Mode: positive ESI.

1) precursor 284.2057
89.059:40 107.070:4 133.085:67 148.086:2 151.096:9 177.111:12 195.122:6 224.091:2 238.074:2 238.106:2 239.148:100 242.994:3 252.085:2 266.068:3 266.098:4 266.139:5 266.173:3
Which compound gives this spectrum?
C12H30NO6+; most likely C12H26O6 as [M+NH4]+. No structure assigned. Estimated probability 0.90. Observed at 122 s.
Peak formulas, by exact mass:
- 239.148: C10H23O6+ loss of C2H7N
- 195.122: C8H19O5+ loss of C4H11NO
- 151.096: C6H15O4+
- 133.085: C6H13O3+
- 89.059: C4H9O2+
Ranked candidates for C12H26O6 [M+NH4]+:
- 3,6,9,12,15-Pentaoxaheptadecan-1-ol, CCOCCOCCOCCOCCOCCO, p=0.51
- not listed, p=0.49

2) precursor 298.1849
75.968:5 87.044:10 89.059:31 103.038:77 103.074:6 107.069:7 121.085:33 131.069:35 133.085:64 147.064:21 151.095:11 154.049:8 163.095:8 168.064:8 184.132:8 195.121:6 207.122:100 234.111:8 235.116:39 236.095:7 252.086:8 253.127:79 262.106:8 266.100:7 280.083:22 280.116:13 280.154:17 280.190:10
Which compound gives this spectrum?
C12H28NO7+; most likely C12H24O7 as [M+NH4]+. No structure assigned. Estimated probability 0.78. Observed at 135 s.
Peak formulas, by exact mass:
- 253.127: C10H21O7+ loss of C2H7N
- 235.116: C10H19O6+ loss of C2H9NO
- 207.122: C9H19O5+ loss of C3H9NO2
- 195.121: C8H19O5+
- 184.132: C10H18NO2+
- 163.095: C7H15O4+
- 154.049: C7H8NO3+
- 151.095: C6H15O4+
- 147.064: C6H11O4+
- 133.085: C6H13O3+
- 131.069: C6H11O3+
- 121.085: C5H13O3+
- 107.069: C4H11O3+
- 103.074: C5H11O2+
- 103.038: C4H7O3+
- 89.059: C4H9O2+
- 87.044: C4H7O2+
Ranked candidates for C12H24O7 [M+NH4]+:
- CCOC(=O)COCCOCCOCCOCCO, p=0.26
- not listed, p=0.74

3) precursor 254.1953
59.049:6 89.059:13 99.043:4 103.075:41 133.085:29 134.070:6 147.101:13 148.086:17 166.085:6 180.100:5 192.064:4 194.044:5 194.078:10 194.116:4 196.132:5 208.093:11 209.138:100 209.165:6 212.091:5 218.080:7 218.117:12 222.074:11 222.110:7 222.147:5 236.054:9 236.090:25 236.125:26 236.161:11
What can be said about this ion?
C11H28NO5+; most likely C11H24O5 as [M+NH4]+. No structure assigned. Likely class: Organooxygen compounds. Estimated probability 0.80. Observed at 143 s.
Peak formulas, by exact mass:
- 209.138: C9H21O5+ loss of C2H7N
- 133.085: C6H13O3+
- 103.075: C5H11O2+
- 99.043: C5H7O2+
- 89.059: C4H9O2+
- 59.049: C3H7O+
Ranked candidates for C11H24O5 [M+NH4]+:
- 1-[2-[2-(2-ethoxyethoxy)ethoxy]ethoxy]-2-methoxyethane, CCOCCOCCOCCOCCOC, p=0.15
- not listed, p=0.85

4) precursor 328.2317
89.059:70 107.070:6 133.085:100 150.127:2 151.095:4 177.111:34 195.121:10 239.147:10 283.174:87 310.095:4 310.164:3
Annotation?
[M+NH4]+ of C14H30O7; best candidate, uncertain: CCOCCOCCOCCOCCOCCOCCO. Estimated probability 0.62. Observed at 146 s.
Peak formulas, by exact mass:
- 283.174: C12H27O7+ loss of C2H7N
- 239.147: C10H23O6+ loss of C4H11NO
- 195.121: C8H19O5+
- 177.111: C8H17O4+
- 133.085: C6H13O3+
- 107.070: C4H11O3+
- 89.059: C4H9O2+
Ranked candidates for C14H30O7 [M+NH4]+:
- CCOCCOCCOCCOCCOCCOCCO, p=0.62
- not listed, p=0.38

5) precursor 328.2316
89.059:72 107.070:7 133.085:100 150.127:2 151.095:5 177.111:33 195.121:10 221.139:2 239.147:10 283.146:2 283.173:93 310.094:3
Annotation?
[M+NH4]+ of C14H30O7; best candidate, uncertain: CCOCCOCCOCCOCCOCCOCCO. Estimated probability 0.63. Observed at 147 s.
Peak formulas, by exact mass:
- 283.173: C12H27O7+ loss of C2H7N
- 239.147: C10H23O6+ loss of C4H11NO
- 195.121: C8H19O5+
- 177.111: C8H17O4+
- 151.095: C6H15O4+
- 133.085: C6H13O3+
- 107.070: C4H11O3+
- 89.059: C4H9O2+
Ranked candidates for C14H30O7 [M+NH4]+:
- CCOCCOCCOCCOCCOCCOCCO, p=0.63
- not listed, p=0.37

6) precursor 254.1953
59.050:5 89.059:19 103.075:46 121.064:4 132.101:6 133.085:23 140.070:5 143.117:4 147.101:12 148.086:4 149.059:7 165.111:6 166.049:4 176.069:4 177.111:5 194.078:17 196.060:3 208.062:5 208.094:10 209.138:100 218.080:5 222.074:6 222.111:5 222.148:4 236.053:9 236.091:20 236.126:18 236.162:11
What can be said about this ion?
C11H28NO5+; most likely C11H24O5 as [M+NH4]+. No structure assigned. Likely class: Organooxygen compounds. Estimated probability 0.81. Observed at 155 s.
Peak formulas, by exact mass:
- 209.138: C9H21O5+ loss of C2H7N
- 177.111: C8H17O4+ loss of C3H11NO
- 165.111: C7H17O4+ loss of C4H11NO
- 133.085: C6H13O3+
- 121.064: C8H9O+
- 103.075: C5H11O2+
- 89.059: C4H9O2+
- 59.050: C3H7O+
Ranked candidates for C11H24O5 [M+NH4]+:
- 1-[2-[2-(2-ethoxyethoxy)ethoxy]ethoxy]-2-methoxyethane, CCOCCOCCOCCOCCOC, p=0.15
- not listed, p=0.85

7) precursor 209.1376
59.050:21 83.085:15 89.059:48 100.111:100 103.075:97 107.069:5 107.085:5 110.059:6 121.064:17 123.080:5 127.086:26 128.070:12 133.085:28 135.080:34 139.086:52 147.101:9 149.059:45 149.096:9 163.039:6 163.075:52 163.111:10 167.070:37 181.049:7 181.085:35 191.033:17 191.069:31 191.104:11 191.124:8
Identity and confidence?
Ion formula C9H21O5+; adduct and structure open. Observed at 156 s.

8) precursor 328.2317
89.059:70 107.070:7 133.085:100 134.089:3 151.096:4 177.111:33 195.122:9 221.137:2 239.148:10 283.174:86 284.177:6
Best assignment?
[M+NH4]+ of C14H30O7; best candidate, uncertain: CCOCCOCCOCCOCCOCCOCCO. Estimated probability 0.63. Observed at 157 s.
Peak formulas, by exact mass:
- 283.174: C12H27O7+ loss of C2H7N
- 239.148: C10H23O6+ loss of C4H11NO
- 195.122: C8H19O5+
- 177.111: C8H17O4+
- 151.096: C6H15O4+
- 133.085: C6H13O3+
- 107.070: C4H11O3+
- 89.059: C4H9O2+
Ranked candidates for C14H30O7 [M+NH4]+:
- CCOCCOCCOCCOCCOCCOCCO, p=0.63
- not listed, p=0.37

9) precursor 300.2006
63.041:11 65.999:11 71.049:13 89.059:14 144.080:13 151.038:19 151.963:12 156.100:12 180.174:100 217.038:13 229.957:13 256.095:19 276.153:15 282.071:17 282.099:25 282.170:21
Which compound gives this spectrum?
Tentative composition C12H30NO7+. A better scan would help confirm this. Observed at 158 s.

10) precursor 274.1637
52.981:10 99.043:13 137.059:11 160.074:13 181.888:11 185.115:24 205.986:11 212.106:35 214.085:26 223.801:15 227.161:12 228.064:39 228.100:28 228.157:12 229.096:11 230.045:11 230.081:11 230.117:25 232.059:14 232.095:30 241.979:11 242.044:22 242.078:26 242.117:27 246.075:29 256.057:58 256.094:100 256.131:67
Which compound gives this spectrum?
Small ions: 99.043 C5H7O2+. Observed at 175 s.

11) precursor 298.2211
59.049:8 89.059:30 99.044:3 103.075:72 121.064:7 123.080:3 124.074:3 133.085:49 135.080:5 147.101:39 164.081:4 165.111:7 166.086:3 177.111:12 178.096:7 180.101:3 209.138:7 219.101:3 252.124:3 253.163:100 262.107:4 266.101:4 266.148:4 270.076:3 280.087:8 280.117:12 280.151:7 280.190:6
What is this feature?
C13H32NO6+; most likely C13H28O6 as [M+NH4]+. No structure assigned. Estimated probability 0.90. Observed at 176 s.
Peak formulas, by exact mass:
- 253.163: C11H25O6+ loss of C2H7N
- 209.138: C9H21O5+ loss of C4H11NO
- 165.111: C7H17O4+
- 147.101: C7H15O3+
- 135.080: C9H11O+
- 133.085: C6H13O3+
- 121.064: C8H9O+
- 103.075: C5H11O2+
- 89.059: C4H9O2+
- 59.049: C3H7O+

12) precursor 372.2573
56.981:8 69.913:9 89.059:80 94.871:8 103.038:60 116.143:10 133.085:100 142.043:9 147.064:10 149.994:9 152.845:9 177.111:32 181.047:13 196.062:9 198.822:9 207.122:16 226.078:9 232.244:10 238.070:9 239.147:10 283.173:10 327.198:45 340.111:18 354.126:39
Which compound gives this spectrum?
C16H38NO8+; most likely C16H34O8 as [M+NH4]+. No structure assigned. A better scan would help confirm this. Estimated probability 0.92. Observed at 180 s.
Peak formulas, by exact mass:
- 239.147: C10H23O6+
- 177.111: C8H17O4+
- 147.064: C6H11O4+
- 133.085: C6H13O3+
- 103.038: C4H7O3+
- 89.059: C4H9O2+
Ranked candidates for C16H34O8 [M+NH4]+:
- CCOCCOCCOCCOCCOCCOCCOCCO, p=0.29
- not listed, p=0.71

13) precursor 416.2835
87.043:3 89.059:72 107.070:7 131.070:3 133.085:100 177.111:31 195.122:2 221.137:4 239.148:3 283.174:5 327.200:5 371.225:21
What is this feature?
C18H42NO9+; most likely C18H38O9 as [M+NH4]+. No structure assigned. Estimated probability 0.84. Observed at 187 s.
Peak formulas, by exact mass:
- 371.225: C16H35O9+ loss of C2H7N
- 327.200: C14H31O8+ loss of C4H11NO
- 283.174: C12H27O7+
- 177.111: C8H17O4+
- 133.085: C6H13O3+
- 107.070: C4H11O3+
- 89.059: C4H9O2+
Ranked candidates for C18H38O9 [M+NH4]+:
- 3,6,9,12,15,18,21,24-octaoxahexacosan-1-ol, CCOCCOCCOCCOCCOCCOCCOCCOCCO, p=0.41
- not listed, p=0.59

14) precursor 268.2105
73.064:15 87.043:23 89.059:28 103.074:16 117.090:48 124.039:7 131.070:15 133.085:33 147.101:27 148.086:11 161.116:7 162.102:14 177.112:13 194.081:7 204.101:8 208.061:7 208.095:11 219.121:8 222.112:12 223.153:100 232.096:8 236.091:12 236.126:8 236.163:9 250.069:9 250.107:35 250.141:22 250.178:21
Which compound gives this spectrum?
C12H30NO5+; most likely C12H26O5 as [M+NH4]+. No structure assigned. Estimated probability 0.89. Observed at 190 s.
Peak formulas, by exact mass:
- 223.153: C10H23O5+ loss of C2H7N
- 147.101: C7H15O3+
- 133.085: C6H13O3+
- 131.070: C6H11O3+
- 117.090: C6H13O2+
- 103.074: C5H11O2+
- 89.059: C4H9O2+
- 87.043: C4H7O2+
- 73.064: C4H9O+
Ranked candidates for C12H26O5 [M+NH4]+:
- 3,6,9,12,15-Pentaoxaheptadecane, CCOCCOCCOCCOCCOCC, p=0.10
- not listed, p=0.90

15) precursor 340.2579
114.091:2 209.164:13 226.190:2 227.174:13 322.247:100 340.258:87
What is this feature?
[M+H]+ of C18H33N3O3, probably O=C1CCCCCNC(=O)CCCCCNC(=O)CCCCCN1. Estimated probability 0.75. Observed at 199 s.
Peak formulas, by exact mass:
- 340.258: precursor
- 322.247: C18H32N3O2+ loss of H2O
- 227.174: C12H23N2O2+
- 209.164: C12H21N2O+
Ranked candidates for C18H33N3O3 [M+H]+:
- O=C1CCCCCNC(=O)CCCCCNC(=O)CCCCCN1, p=0.75
- not listed, p=0.25

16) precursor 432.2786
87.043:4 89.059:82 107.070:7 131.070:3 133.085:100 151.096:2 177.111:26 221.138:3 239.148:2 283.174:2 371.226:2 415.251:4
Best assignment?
[M+NH4]+ of C18H38O10, probably Nonaethylene glycol, OCCOCCOCCOCCOCCOCCOCCOCCOCCO. Estimated probability 0.88. Observed at 203 s.
Peak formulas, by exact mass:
- 415.251: C18H39O10+ loss of NH3
- 177.111: C8H17O4+
- 133.085: C6H13O3+
- 107.070: C4H11O3+
- 89.059: C4H9O2+
- 87.043: C4H7O2+
Ranked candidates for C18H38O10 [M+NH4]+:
- Nonaethylene glycol, OCCOCCOCCOCCOCCOCCOCCOCCOCCO, p=0.88
- not listed, p=0.12

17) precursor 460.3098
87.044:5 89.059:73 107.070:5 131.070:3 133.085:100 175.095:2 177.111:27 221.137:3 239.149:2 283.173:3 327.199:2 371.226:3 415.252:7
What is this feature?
[M+NH4]+ of C20H42O10; best candidate, uncertain: PEG-10EO, CCOCCOCCOCCOCCOCCOCCOCCOCCOCCO. Likely class: Organooxygen compounds. Estimated probability 0.54. Observed at 203 s.
Peak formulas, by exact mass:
- 415.252: C18H39O10+ loss of C2H7N
- 177.111: C8H17O4+
- 133.085: C6H13O3+
- 107.070: C4H11O3+
- 89.059: C4H9O2+
- 87.044: C4H7O2+
Ranked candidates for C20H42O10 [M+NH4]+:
- PEG-10EO, CCOCCOCCOCCOCCOCCOCCOCCOCCOCCO, p=0.54
- not listed, p=0.46

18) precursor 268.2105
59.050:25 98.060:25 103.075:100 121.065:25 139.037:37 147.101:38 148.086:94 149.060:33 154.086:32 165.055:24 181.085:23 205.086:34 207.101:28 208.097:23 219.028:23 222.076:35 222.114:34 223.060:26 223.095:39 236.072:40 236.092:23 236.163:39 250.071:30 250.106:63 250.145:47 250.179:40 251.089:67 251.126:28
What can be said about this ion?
Tentative composition C12H30NO5+. Observed at 205 s.

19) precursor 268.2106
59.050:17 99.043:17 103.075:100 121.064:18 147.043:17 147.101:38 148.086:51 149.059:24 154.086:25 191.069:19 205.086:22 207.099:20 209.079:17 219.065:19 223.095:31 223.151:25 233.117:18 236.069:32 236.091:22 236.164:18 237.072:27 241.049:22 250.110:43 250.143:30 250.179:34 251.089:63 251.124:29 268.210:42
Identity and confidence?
Unassigned. Observed at 206 s.

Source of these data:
Source given for the study: environmental samples
MS platform: LTQ Orbitrap Elite
Study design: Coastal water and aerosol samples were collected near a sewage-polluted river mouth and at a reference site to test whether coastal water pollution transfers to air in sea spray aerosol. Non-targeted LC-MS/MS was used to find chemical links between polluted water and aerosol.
Material: sea spray aerosol on filter
Data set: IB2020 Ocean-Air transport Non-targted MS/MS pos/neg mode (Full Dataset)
